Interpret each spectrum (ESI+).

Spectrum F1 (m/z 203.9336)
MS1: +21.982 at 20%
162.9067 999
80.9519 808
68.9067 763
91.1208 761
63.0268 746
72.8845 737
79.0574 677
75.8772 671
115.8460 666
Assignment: Likely inorganic or metal-containing ion. It comes off at 0.2 min. CE 35.

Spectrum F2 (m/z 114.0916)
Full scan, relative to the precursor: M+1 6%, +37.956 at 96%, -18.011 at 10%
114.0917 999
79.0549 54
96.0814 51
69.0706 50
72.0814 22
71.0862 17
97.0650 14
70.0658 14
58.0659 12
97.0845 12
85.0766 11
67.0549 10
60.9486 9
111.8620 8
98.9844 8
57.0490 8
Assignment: Tentatively Caprolactam, OC1=NCCCCC1 (C6H11NO, [M+H]+). It comes off at 0.8 min. CE 35.
Possible structures for C6H11NO [M+H]+ (probability): Caprolactam, OC1=NCCCCC1 (0.69); none of these (0.31)
Assigned peaks: m/z 58.0659 C3H8N+ (loss of C3H4O); m/z 67.0549 C5H7+ (loss of CH5NO); m/z 69.0706 C5H9+ (loss of CH3NO); m/z 70.0658 C4H8N+ (loss of C2H4O); m/z 71.0862 C5H11+ (loss of HNCO); m/z 72.0814 C4H10N+ (loss of C2H2O); m/z 79.0549 C6H7+ (loss of H2O + NH3); m/z 96.0814 C6H10N+ (loss of H2O); m/z 97.0650 C6H9O+ (loss of NH3); m/z 114.0917 precursor

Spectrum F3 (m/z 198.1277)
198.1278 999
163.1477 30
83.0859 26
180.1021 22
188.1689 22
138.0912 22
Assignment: Tentative composition C14H16N+. The spectrum may be mixed. It comes off at 1.0 min. CE 35.

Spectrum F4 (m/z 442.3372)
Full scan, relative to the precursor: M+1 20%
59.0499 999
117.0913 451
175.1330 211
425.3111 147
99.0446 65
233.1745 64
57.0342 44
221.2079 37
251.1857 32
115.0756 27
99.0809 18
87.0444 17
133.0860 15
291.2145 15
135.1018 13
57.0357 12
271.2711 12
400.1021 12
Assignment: Likely PPG (7), CC(O)COC(C)COC(C)COC(C)COC(C)COC(C)COC(C)CO (C21H44O8, [M+NH4]+). It comes off at 1.4 min. CE 35.
Possible structures for C21H44O8 [M+NH4]+ (probability): PPG (7), CC(O)COC(C)COC(C)COC(C)COC(C)COC(C)COC(C)CO (0.85); CC(O)COCC(C)OCC(C)OCC(C)OCC(C)OCC(C)OCC(C)O (0.03); none of these (0.12)
Assigned peaks: m/z 57.0342 C3H5O+; m/z 59.0499 C3H7O+; m/z 99.0446 C5H7O2+; m/z 117.0913 C6H13O2+; m/z 175.1330 C9H19O3+; m/z 233.1745 C12H25O4+; m/z 425.3111 C21H45O8+ (loss of NH3)

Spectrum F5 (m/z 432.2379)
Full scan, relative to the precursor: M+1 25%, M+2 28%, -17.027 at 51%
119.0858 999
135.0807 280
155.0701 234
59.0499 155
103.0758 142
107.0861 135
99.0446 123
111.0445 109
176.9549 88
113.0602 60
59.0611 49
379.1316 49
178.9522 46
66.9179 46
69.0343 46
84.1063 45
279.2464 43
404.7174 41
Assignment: Tentative composition C24H34NO6+. It comes off at 1.4 min. CE 35.
Assigned peaks: m/z 59.0499 C3H7O+; m/z 69.0343 C4H5O+; m/z 99.0446 C5H7O2+; m/z 103.0758 C5H11O2+; m/z 107.0861 C8H11+; m/z 111.0445 C6H7O2+; m/z 113.0602 C6H9O2+; m/z 119.0858 C9H11+; m/z 135.0807 C9H11O+; m/z 155.0701 C8H11O3+

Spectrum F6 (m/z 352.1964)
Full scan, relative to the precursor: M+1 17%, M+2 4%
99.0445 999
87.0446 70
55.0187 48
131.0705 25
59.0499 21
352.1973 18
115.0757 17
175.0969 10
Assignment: Tentatively C=CC(=O)OCCOCCOCCOCCOCCC(=O)OC or a related isomer (C15H26O8, [M+NH4]+). Likely class: Carboxylic acids and derivatives. It comes off at 1.5 min. CE 35.
Possible structures for C15H26O8 [M+NH4]+ (probability): C=CC(=O)OCCOCCOCCOCCOCCC(=O)OC (0.41); C=CC(=O)OCCOCCOCCOCCOCCOC(C)=O (0.04); none of these (0.55)
Assigned peaks: m/z 55.0187 C3H3O+; m/z 87.0446 C4H7O2+; m/z 99.0445 C5H7O2+; m/z 352.1973 precursor

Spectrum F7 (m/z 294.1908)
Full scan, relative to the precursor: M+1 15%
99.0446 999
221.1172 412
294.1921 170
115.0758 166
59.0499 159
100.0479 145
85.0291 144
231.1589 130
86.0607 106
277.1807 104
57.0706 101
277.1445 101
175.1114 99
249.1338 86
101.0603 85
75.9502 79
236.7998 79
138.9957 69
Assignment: Likely formula C13H24O6 ([M+NH4]+, ion C13H28NO6+). A better scan would help confirm this. It comes off at 1.6 min. CE 35.
Assigned peaks: m/z 57.0706 C4H9+; m/z 59.0499 C3H7O+; m/z 85.0291 C4H5O2+; m/z 99.0446 C5H7O2+; m/z 101.0603 C5H9O2+; m/z 115.0758 C6H11O2+; m/z 175.1114 C12H15O+; m/z 231.1589 C12H23O4+ (loss of CH5NO2); m/z 249.1338 C11H21O6+ (loss of C2H7N); m/z 294.1921 precursor

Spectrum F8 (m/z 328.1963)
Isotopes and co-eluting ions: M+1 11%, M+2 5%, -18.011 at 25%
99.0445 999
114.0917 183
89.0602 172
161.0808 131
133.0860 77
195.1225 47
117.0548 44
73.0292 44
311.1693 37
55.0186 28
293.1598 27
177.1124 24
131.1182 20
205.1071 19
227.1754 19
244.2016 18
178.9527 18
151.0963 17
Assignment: Tentatively O=C(O)CCOCCOCCOCCOCCOCCO (C13H26O8, [M+NH4]+). Likely class: Carboxylic acids and derivatives. It comes off at 1.8 min. CE 35.
Possible structures for C13H26O8 [M+NH4]+ (probability): O=C(O)CCOCCOCCOCCOCCOCCO (0.57); none of these (0.43)
Assigned peaks: m/z 73.0292 C3H5O2+; m/z 89.0602 C4H9O2+; m/z 99.0445 C5H7O2+; m/z 117.0548 C5H9O3+; m/z 133.0860 C6H13O3+; m/z 161.0808 C7H13O4+; m/z 195.1225 C8H19O5+

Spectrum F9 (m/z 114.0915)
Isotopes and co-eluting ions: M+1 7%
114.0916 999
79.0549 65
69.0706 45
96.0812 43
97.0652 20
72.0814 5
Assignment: Likely Caprolactam, OC1=NCCCCC1 (C6H11NO, [M+H]+). It comes off at 2.2 min. CE 35.
Possible structures for C6H11NO [M+H]+ (probability): Caprolactam, OC1=NCCCCC1 (0.72); none of these (0.28)
Assigned peaks: m/z 69.0706 C5H9+ (loss of CH3NO); m/z 72.0814 C4H10N+ (loss of C2H2O); m/z 79.0549 C6H7+ (loss of H2O + NH3); m/z 96.0812 C6H10N+ (loss of H2O); m/z 97.0652 C6H9O+ (loss of NH3); m/z 114.0916 precursor

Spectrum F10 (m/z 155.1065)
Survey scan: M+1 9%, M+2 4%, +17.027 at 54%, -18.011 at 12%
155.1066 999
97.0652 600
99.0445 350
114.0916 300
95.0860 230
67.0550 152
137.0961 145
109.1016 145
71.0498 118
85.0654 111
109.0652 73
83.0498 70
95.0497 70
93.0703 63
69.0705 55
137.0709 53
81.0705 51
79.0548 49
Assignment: Likely formula C9H14O2 ([M+H]+, ion C9H15O2+). It comes off at 2.3 min. CE 35.
Assigned peaks: m/z 67.0550 C5H7+ (loss of C4H8O2); m/z 69.0705 C5H9+ (loss of C4H6O2); m/z 71.0498 C4H7O+ (loss of C5H8O); m/z 79.0548 C6H7+ (loss of C3H8O2); m/z 81.0705 C6H9+ (loss of C3H6O2); m/z 83.0498 C5H7O+ (loss of C4H8O); m/z 85.0654 C5H9O+ (loss of C4H6O); m/z 93.0703 C7H9+ (loss of C2H6O2); m/z 95.0497 C6H7O+ (loss of C3H8O); m/z 95.0860 C7H11+ (loss of C2H4O2); m/z 97.0652 C6H9O+ (loss of C3H6O); m/z 99.0445 C5H7O2+ (loss of C4H8); m/z 109.0652 C7H9O+ (loss of C2H6O); m/z 109.1016 C8H13+ (loss of CH2O2); m/z 137.0961 C9H13O+ (loss of H2O); m/z 155.1066 precursor

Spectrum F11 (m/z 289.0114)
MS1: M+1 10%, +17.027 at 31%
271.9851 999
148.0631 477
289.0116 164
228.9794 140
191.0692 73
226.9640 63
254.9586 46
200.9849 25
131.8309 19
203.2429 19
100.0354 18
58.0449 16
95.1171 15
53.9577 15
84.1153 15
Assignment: Likely inorganic or metal-containing ion. It comes off at 3.3 min. CE 35.

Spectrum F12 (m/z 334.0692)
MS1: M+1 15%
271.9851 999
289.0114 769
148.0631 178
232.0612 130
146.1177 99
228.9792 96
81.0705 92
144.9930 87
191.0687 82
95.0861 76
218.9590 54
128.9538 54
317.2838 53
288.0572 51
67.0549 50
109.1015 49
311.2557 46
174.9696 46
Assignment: Mass differences fit C2H7N to 289.0114. Small ions: 95.0861 C7H11+, 81.0705 C6H9+, 67.0549 C5H7+. It comes off at 3.4 min. CE 35.

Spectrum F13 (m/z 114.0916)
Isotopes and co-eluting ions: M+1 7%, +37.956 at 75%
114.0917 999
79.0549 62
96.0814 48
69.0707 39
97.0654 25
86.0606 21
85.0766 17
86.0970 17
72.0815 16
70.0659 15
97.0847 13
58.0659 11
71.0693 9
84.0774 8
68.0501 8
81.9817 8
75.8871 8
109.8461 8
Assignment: Likely formula C6H11NO ([M+H]+, ion C6H12NO+). It comes off at 3.6 min. CE 35.
Possible structures for C6H13NO2 [M+H-H2O]+ (probability): Aminocaproic acid, NCCCCCC(=O)O (0.08); Leucine, CC(C)CC(N)C(=O)O (0.03); none of these (0.89)
Assigned peaks: m/z 58.0659 C3H8N+ (loss of C3H4O); m/z 68.0501 C4H6N+ (loss of C2H6O); m/z 69.0707 C5H9+ (loss of CH3NO); m/z 70.0659 C4H8N+ (loss of C2H4O); m/z 72.0815 C4H10N+ (loss of C2H2O); m/z 79.0549 C6H7+ (loss of H2O + NH3); m/z 86.0606 C4H8NO+ (loss of C2H4); m/z 86.0970 C5H12N+ (loss of CO); m/z 96.0814 C6H10N+ (loss of H2O); m/z 97.0654 C6H9O+ (loss of NH3); m/z 114.0917 precursor

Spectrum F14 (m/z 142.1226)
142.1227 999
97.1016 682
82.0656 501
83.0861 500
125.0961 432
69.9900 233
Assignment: Likely formula C8H15NO ([M+H]+, ion C8H16NO+). The spectrum may be mixed. It comes off at 3.9 min. CE 35.
Assigned peaks: m/z 82.0656 C5H8N+ (loss of C3H8O); m/z 83.0861 C6H11+ (loss of C2H5NO); m/z 97.1016 C7H13+ (loss of CH3NO); m/z 125.0961 C8H13O+ (loss of NH3); m/z 142.1227 precursor

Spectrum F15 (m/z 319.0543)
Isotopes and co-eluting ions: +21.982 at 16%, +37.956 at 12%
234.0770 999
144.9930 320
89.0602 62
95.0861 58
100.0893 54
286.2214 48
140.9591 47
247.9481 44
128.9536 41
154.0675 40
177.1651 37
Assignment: Small ions: 95.0861 C7H11+, 89.0602 C4H9O2+. It comes off at 4.0 min. CE 35.

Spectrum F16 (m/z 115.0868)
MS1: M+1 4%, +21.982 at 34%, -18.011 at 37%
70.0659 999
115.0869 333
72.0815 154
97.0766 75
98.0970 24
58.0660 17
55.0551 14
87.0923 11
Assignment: Likely formula C5H10N2O ([M+H]+, ion C5H11N2O+). It comes off at 4.7 min. CE 35.
Possible structures (probability): 3-aminopiperidin-2-one, NC1CCCNC1=O as [M+H]+ (0.46); Ornithine, NCCCC(N)C(=O)O as [M+H-H2O]+ (0.18); none of these (0.36)
Assigned peaks: m/z 70.0659 C4H8N+ (loss of CH3NO); m/z 72.0815 C4H10N+ (loss of HNCO); m/z 97.0766 C5H9N2+ (loss of H2O); m/z 115.0869 precursor

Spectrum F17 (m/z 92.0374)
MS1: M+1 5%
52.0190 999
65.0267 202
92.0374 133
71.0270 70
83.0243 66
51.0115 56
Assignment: Mass differences fit HCN to 65.0267. It comes off at 5.0 min. CE 35.

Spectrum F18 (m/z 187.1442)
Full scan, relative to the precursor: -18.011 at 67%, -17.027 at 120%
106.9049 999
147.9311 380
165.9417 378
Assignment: Tentative composition C9H19N2O2+. Some main peaks are unassigned, so the spectrum may be mixed. It comes off at 5.2 min. CE 35.

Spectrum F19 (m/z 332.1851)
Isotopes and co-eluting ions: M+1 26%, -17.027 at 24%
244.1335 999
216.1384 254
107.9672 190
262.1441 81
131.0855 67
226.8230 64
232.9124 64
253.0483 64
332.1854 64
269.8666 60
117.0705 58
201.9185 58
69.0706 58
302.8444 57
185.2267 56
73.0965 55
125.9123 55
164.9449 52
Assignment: Tentative composition C19H26NO4+. A better scan would help confirm this. It comes off at 5.6 min. CE 35.
Assigned peaks: m/z 69.0706 C5H9+; m/z 117.0705 C9H9+; m/z 131.0855 C10H11+; m/z 216.1384 C14H18NO+; m/z 244.1335 C15H18NO2+ (loss of C4H8O2); m/z 262.1441 C15H20NO3+ (loss of C4H6O); m/z 332.1854 precursor

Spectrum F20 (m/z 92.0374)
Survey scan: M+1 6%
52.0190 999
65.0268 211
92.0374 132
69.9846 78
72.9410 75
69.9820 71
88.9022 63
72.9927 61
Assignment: Mass differences fit HCN to 65.0268. It comes off at 5.6 min. CE 35.

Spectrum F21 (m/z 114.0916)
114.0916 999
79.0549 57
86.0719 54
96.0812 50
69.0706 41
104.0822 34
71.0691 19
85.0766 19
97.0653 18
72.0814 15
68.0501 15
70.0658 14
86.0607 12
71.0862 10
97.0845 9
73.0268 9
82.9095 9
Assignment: Likely formula C6H11NO ([M+H]+, ion C6H12NO+). The spectrum may be mixed. It comes off at 5.8 min. CE 35.
Possible structures for C6H11NO [M+H]+ (probability): Caprolactam, OC1=NCCCCC1 (0.20); none of these (0.80)
Assigned peaks: m/z 68.0501 C4H6N+ (loss of C2H6O); m/z 69.0706 C5H9+ (loss of CH3NO); m/z 70.0658 C4H8N+ (loss of C2H4O); m/z 71.0862 C5H11+ (loss of HNCO); m/z 72.0814 C4H10N+ (loss of C2H2O); m/z 79.0549 C6H7+ (loss of H2O + NH3); m/z 86.0607 C4H8NO+ (loss of C2H4); m/z 96.0812 C6H10N+ (loss of H2O); m/z 97.0653 C6H9O+ (loss of NH3); m/z 114.0916 precursor

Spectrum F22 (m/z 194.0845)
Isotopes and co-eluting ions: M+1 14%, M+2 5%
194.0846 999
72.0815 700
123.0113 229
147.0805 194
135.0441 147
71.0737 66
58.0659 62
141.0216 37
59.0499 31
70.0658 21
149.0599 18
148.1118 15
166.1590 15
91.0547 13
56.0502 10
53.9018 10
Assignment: Tentative composition C7H16NO3S+. It comes off at 6.1 min. CE 35.
Assigned peaks: m/z 58.0659 C3H8N+; m/z 59.0499 C3H7O+; m/z 72.0815 C4H10N+; m/z 123.0113 C3H7O3S+ (loss of C4H9N); m/z 194.0846 precursor

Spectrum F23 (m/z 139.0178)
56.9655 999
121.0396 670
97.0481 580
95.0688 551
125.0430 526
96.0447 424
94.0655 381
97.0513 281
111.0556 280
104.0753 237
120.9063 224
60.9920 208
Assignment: Unassigned. The spectrum may be mixed. It comes off at 6.3 min. CE 35.

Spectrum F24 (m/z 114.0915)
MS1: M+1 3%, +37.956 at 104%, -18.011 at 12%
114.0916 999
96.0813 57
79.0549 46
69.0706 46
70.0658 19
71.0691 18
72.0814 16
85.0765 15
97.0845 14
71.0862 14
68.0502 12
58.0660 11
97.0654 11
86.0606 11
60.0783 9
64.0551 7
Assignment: Likely formula C6H11NO ([M+H]+, ion C6H12NO+). It comes off at 6.4 min. CE 35.
Possible structures for C6H13NO2 [M+H-H2O]+ (probability): Aminocaproic acid, NCCCCCC(=O)O (0.08); Leucine, CC(C)CC(N)C(=O)O (0.03); none of these (0.89)
Assigned peaks: m/z 58.0660 C3H8N+ (loss of C3H4O); m/z 68.0502 C4H6N+ (loss of C2H6O); m/z 69.0706 C5H9+ (loss of CH3NO); m/z 70.0658 C4H8N+ (loss of C2H4O); m/z 71.0862 C5H11+ (loss of HNCO); m/z 72.0814 C4H10N+ (loss of C2H2O); m/z 79.0549 C6H7+ (loss of H2O + NH3); m/z 86.0606 C4H8NO+ (loss of C2H4); m/z 96.0813 C6H10N+ (loss of H2O); m/z 97.0654 C6H9O+ (loss of NH3); m/z 114.0916 precursor

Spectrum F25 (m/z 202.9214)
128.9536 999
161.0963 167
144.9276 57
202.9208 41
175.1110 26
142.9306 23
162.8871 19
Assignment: Likely inorganic or metal-containing ion. It comes off at 7.4 min. CE 35.

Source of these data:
Instrument: Q Exactive
Sample metadata: method: HILIC positive mode DDA; run type: blank
Dataset: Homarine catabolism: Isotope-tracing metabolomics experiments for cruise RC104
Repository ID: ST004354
